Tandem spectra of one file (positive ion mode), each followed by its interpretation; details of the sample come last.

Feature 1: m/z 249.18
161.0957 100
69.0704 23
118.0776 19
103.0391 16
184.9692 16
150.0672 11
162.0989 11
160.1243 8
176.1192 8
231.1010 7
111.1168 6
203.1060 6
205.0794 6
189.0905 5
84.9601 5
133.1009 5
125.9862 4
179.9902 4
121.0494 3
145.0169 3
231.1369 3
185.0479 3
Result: Small ions: 111.1168 C8H15+, 103.0391 C4H7O3+. No formula scored well. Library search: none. Retention time: 32.7 min.

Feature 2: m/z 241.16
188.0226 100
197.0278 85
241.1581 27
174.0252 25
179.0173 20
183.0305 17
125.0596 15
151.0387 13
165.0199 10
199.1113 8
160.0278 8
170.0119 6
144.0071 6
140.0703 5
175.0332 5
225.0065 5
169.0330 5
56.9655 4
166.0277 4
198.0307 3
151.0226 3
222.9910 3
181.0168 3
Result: No formula scored well. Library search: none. Retention time: 32.7 min.

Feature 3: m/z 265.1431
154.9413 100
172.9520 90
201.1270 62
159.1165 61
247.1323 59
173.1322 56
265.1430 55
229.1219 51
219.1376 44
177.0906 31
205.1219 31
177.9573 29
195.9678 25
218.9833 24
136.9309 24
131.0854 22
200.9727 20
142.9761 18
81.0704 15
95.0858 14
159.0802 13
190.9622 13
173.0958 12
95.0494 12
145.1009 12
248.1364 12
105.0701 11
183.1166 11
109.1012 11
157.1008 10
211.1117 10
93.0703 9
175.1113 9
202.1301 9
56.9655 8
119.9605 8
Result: Small ions: 173.1322 C13H17+, 159.1165 C12H15+, 157.1008 C12H13+, 145.1009 C11H13+, 131.0854 C10H11+, 109.1012 C8H13+, 105.0701 C8H9+, 95.0858 C7H11+, 95.0494 C6H7O+. No formula scored well. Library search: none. Retention time: 32.7 min.

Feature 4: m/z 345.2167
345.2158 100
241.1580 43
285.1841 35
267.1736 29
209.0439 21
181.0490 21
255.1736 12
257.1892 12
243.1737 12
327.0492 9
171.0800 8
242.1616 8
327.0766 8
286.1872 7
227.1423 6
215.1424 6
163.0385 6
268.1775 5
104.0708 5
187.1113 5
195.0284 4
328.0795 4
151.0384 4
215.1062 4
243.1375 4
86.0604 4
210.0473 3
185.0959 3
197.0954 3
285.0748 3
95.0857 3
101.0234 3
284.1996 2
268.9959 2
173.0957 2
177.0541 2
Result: Small ions: 151.0384 C8H7O3+, 104.0708 C4H10NO2+, 101.0234 C4H5O3+, 95.0857 C7H11+. No formula scored well. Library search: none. Retention time: 32.7 min.

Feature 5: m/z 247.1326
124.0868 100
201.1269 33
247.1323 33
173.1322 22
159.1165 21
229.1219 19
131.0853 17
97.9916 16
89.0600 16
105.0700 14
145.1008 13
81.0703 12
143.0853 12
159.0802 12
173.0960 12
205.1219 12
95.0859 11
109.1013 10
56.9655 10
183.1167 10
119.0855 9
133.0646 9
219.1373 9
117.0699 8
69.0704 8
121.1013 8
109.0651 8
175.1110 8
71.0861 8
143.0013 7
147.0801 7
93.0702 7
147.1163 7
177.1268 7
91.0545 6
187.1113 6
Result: Small ions: 173.1322 C13H17+, 159.1165 C12H15+, 147.1163 C11H15+, 145.1008 C11H13+, 143.0853 C11H11+, 131.0853 C10H11+, 124.0868 C6H10N3+, 119.0855 C9H11+, 117.0699 C9H9+, 109.1013 C8H13+, 109.0651 C7H9O+, 105.0700 C8H9+, 95.0859 C7H11+, 93.0702 C7H9+, 91.0545 C7H7+, 89.0600 C4H9O2+. No formula scored well. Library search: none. Retention time: 32.7 min.

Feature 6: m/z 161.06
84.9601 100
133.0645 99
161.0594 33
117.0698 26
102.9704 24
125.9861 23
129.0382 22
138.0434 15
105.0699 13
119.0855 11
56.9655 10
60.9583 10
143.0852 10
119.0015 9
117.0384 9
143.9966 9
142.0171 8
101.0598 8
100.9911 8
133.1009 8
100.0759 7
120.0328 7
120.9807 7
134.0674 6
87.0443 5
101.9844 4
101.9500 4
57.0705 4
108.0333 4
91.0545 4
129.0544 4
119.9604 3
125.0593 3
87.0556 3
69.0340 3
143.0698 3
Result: Small ions: 117.0698 C9H9+, 105.0699 C8H9+, 100.0759 C5H10NO+. No formula scored well. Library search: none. Retention time: 32.8 min.

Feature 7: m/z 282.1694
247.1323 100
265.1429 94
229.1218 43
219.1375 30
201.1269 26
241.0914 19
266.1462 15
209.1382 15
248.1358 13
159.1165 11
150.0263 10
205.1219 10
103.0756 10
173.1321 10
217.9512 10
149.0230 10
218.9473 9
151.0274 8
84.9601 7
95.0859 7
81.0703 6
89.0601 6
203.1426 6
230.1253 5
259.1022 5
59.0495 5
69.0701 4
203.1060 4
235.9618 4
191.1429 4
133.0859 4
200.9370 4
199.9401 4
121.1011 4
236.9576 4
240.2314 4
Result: Small ions: 173.1321 C13H17+, 159.1165 C12H15+, 103.0756 C5H11O2+, 89.0601 C4H9O2+. No formula scored well. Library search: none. Retention time: 32.8 min.

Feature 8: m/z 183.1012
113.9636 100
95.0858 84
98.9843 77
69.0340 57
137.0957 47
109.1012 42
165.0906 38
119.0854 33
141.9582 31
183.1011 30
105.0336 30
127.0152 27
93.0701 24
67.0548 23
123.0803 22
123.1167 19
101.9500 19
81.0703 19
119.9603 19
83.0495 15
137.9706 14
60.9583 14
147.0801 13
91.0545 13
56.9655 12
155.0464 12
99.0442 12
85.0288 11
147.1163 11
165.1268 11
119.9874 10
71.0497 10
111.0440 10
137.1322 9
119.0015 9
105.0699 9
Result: Small ions: 137.0957 C9H13O+, 123.1167 C9H15+, 123.0803 C8H11O+, 119.0854 C9H11+, 111.0440 C6H7O2+, 109.1012 C8H13+, 105.0699 C8H9+, 99.0442 C5H7O2+, 95.0858 C7H11+, 93.0701 C7H9+, 91.0545 C7H7+, 85.0288 C4H5O2+. No formula scored well. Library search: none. Retention time: 32.8 min.

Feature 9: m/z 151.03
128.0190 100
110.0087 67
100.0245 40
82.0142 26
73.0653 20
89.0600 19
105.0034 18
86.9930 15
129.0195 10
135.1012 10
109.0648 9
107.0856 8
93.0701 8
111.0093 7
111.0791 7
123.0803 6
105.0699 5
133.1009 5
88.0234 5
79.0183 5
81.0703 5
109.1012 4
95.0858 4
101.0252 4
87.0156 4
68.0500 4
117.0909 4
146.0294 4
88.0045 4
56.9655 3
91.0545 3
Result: Small ions: 89.0600 C4H9O2+. No formula scored well. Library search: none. Retention time: 32.9 min.

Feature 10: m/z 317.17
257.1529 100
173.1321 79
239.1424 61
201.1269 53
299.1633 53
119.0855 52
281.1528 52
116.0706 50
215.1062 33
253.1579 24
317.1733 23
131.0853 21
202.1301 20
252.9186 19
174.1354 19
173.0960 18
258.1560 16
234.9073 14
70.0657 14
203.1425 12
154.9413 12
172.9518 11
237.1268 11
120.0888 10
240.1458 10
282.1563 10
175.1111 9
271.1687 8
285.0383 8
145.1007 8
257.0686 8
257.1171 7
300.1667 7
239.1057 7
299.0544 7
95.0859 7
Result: Small ions: 173.1321 C13H17+, 145.1007 C11H13+, 119.0855 C9H11+, 116.0706 C5H10NO2+, 95.0859 C7H11+. No formula scored well. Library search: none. Retention time: 32.9 min.

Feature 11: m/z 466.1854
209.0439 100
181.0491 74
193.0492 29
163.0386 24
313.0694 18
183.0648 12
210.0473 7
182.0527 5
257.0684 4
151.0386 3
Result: No formula scored well. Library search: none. Retention time: 32.9 min.

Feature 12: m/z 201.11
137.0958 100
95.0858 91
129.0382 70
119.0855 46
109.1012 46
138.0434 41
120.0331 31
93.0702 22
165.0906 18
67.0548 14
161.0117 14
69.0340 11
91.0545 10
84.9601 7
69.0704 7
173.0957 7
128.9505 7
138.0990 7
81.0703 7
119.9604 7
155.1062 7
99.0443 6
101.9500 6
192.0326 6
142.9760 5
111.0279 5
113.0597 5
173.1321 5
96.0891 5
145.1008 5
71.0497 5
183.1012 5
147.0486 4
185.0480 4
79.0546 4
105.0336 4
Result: Small ions: 155.1062 C9H15O2+, 137.0958 C9H13O+. No formula scored well. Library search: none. Retention time: 32.9 min.

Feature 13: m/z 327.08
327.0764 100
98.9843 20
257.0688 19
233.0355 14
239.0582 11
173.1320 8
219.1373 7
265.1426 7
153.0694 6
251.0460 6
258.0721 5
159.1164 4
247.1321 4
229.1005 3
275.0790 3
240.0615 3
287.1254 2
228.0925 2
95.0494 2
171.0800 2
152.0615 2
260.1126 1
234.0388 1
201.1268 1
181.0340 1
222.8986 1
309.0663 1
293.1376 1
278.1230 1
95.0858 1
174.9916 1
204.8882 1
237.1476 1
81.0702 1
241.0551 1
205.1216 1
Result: Probably not a sample metabolite as such: calcium adduct ion, CaC13H19O7+. (p = 0.54). Retention time: 32.9 min.

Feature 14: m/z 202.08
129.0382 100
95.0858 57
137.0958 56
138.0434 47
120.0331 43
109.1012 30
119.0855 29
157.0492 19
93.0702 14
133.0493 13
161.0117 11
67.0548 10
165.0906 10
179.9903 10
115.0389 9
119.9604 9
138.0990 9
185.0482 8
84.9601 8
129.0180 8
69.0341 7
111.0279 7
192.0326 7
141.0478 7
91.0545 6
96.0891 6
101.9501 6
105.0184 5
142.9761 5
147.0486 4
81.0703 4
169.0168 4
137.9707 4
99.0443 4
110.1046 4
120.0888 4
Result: Small ions: 157.0492 C7H9O4+, 133.0493 C5H9O4+, 105.0184 C3H5O4+. No formula scored well. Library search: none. Retention time: 32.9 min.

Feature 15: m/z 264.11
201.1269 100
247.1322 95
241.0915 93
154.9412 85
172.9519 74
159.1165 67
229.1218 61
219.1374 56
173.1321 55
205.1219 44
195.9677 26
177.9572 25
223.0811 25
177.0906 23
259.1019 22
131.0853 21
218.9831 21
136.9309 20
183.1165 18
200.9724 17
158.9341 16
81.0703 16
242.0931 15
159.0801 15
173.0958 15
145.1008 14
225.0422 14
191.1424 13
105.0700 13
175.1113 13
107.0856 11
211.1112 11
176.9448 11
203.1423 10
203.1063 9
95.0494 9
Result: Small ions: 159.1165 C12H15+, 145.1008 C11H13+, 131.0853 C10H11+, 107.0856 C8H11+, 105.0700 C8H9+, 95.0494 C6H7O+. No formula scored well. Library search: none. Retention time: 32.9 min.

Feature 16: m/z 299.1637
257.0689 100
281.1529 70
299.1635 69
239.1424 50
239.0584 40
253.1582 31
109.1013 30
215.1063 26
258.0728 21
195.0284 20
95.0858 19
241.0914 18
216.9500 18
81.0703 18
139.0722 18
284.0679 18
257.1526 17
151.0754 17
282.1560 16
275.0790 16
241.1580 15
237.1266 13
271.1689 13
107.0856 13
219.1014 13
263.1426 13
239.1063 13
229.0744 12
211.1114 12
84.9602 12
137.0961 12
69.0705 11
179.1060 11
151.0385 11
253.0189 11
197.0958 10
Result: Probably not a sample metabolite as such: calcium adduct ion, CaC11H28N2O3Na+. (p = 0.52). Retention time: 32.9 min.

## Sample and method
Source: Aspergillus wentii
Mass spectrometer: Q Exactive
Project: FAC-MS A terreus
Tags: FAC-MS
